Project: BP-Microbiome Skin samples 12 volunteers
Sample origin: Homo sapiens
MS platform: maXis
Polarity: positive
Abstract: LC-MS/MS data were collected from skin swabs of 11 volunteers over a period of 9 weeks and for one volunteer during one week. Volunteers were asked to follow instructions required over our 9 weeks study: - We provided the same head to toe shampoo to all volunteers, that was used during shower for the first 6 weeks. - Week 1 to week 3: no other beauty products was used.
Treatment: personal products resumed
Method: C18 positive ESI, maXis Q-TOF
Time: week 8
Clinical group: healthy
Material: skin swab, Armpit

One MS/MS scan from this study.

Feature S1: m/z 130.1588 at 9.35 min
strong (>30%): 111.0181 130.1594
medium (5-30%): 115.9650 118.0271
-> Best ion formula, uncertain: C8H20N+. This scan alone may not settle the call.
